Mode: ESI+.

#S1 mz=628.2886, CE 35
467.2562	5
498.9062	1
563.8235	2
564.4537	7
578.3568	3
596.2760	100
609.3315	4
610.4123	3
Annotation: Tentative formulas, best first: C30H47NO11P+ (score 0.20, explains 53%). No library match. Observed at 3818 s.

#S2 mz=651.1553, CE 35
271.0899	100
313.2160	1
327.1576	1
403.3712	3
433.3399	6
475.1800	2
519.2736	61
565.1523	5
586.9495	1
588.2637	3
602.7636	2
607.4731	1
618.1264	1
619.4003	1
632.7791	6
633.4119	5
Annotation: The ion is C29H31O17+. A better scan would help confirm this. Much of the strong signal is not assigned to this ion. Observed at 3824 s.

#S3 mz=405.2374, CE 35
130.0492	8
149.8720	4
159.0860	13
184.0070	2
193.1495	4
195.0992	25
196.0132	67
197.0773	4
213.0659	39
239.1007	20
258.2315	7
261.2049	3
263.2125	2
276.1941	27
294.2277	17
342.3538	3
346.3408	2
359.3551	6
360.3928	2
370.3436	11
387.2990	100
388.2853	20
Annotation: Mass differences fit C5H7NO3 to 276.1941. By mass alone: 130.0492 C5H8NO3+. No confident formula. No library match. Observed at 3834 s.

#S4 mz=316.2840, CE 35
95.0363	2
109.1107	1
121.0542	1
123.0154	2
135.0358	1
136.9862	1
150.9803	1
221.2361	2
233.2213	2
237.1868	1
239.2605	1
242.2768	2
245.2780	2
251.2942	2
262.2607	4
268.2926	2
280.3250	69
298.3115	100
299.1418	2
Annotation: Best ion formula, uncertain: C18H38NO3+. A better scan would help confirm this. Much of the strong signal is not assigned to this ion. Observed at 3836 s.

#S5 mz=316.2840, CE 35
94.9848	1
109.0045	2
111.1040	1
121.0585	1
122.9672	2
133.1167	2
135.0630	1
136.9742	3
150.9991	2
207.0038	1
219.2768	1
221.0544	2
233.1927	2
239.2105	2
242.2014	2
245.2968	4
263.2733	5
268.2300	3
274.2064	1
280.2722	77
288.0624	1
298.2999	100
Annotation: Best ion formula, uncertain: C18H38NO3+. Much of the strong signal is not assigned to this ion. Observed at 3840 s.

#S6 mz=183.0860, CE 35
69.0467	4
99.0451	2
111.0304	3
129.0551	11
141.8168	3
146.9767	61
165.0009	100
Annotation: No confident formula. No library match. The spectrum may be mixed. Observed at 3848 s.

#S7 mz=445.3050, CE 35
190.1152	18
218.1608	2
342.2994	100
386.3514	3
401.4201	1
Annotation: Tentative formulas, best first: C26H41N2O4+ (score 0.10, explains 55%). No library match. Observed at 3871 s.

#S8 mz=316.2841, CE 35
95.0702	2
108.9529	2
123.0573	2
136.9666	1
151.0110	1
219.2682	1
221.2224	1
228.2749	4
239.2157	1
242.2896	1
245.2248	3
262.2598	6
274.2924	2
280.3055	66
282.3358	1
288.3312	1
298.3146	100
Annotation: Best ion formula, uncertain: C18H38NO3+. Much of the strong signal is not assigned to this ion. Observed at 3876 s.

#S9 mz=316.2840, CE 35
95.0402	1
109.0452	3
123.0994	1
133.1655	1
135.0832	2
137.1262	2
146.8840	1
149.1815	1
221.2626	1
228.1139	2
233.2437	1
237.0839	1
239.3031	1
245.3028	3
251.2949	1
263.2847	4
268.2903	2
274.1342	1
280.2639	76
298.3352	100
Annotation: Best ion formula, uncertain: C18H38NO3+. Much of the strong signal is not assigned to this ion. Observed at 3878 s.

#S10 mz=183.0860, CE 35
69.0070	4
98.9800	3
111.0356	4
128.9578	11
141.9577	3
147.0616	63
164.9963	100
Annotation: Best ion formula, uncertain: C6H15O6+. A better scan would help confirm this. Much of the strong signal is not assigned to this ion. Observed at 3888 s.

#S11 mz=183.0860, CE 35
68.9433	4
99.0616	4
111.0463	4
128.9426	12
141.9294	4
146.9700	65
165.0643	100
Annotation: Best ion formula, uncertain: C6H15O6+. A better scan would help confirm this. Much of the strong signal is not assigned to this ion. The spectrum may be mixed. Observed at 3889 s.

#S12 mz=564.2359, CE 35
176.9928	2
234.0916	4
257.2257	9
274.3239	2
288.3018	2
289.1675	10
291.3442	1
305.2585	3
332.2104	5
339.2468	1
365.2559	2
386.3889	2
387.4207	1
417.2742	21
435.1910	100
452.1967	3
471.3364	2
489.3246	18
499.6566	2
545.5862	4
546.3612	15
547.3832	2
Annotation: Tentative formulas, best first: C20H43N3O11PS+ (score 0.26, explains 64%). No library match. The spectrum may be mixed. Observed at 3897 s.

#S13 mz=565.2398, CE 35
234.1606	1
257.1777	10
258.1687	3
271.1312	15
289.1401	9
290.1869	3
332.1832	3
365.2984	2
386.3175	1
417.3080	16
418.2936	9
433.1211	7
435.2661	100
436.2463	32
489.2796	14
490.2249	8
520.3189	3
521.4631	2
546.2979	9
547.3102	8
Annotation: Tentative formulas, best first: C28H41N2O6S2+ (score 0.09, explains 69%). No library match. Observed at 3913 s.

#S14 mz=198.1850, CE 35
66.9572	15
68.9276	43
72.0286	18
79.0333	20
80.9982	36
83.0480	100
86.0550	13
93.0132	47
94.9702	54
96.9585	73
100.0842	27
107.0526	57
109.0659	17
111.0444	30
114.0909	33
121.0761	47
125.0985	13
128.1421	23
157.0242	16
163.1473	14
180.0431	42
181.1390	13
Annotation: Best ion formula, uncertain: C12H24NO+. Much of the strong signal is not assigned to this ion. Observed at 3918 s.

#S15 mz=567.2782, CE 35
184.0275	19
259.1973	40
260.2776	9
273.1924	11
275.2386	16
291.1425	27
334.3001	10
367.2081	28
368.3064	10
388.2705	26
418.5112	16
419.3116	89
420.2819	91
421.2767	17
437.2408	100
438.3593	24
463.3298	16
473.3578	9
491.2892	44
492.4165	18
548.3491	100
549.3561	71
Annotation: Best ion formula, uncertain: C29H43O11+. A better scan would help confirm this. Much of the strong signal is not assigned to this ion. The spectrum may be mixed. Observed at 3928 s.

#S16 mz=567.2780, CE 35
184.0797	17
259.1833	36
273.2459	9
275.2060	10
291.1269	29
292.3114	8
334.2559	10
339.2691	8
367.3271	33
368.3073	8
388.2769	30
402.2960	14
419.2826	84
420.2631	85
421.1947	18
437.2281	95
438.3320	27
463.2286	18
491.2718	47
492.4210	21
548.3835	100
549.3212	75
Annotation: Best ion formula, uncertain: C29H43O11+. A better scan would help confirm this. Much of the strong signal is not assigned to this ion. The spectrum may be mixed. Observed at 3931 s.

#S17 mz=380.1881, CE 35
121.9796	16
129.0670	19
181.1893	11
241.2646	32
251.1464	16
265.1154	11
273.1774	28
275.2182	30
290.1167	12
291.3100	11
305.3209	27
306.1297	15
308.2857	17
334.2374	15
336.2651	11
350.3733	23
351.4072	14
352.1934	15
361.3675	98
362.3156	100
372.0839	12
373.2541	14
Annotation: Mass differences fit CO to 352.1934, C5H7NO3 to 251.1464. No confident formula. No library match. Observed at 3934 s.

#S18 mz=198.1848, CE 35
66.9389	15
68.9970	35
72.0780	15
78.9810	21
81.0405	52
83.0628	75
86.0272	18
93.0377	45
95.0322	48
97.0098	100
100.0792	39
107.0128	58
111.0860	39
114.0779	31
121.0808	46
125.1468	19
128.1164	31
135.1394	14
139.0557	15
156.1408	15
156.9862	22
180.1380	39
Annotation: Best ion formula, uncertain: C12H24NO+. Much of the strong signal is not assigned to this ion. The spectrum may be mixed. Observed at 3950 s.

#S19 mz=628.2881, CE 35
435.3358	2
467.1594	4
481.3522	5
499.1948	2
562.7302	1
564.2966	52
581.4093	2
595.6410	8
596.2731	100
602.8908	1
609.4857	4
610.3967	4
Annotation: Tentative formulas, best first: C35H43NNaO8+ (score 0.15, explains 60%). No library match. Observed at 3953 s.

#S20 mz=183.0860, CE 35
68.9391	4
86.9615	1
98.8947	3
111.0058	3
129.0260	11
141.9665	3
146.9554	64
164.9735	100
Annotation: Best ion formula, uncertain: C6H15O6+. Much of the strong signal is not assigned to this ion. The spectrum may be mixed. Observed at 3962 s.

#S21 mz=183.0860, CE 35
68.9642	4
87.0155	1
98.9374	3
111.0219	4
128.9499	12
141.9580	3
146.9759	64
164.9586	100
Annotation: Best ion formula, uncertain: C6H15O6+. A better scan would help confirm this. Much of the strong signal is not assigned to this ion. The spectrum may be mixed. Observed at 3963 s.

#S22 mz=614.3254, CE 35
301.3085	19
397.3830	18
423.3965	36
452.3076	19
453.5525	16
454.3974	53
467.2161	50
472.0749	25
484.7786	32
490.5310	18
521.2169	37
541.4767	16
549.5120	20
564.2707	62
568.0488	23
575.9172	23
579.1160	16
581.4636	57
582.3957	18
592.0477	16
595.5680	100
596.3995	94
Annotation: No confident formula. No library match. The spectrum may be mixed. Observed at 3968 s.

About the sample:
Listed for the study as a whole: Petroselinum crispum, blank sample
Instrument: LTQ-FT (Thermo Fisher Scientific)
Sample: tissue: root; cultivar: Paramount; treatment: cultivation shelf grown; organism: Petroselinum crispum
Data set: LC-MS analysis of parsley
Repository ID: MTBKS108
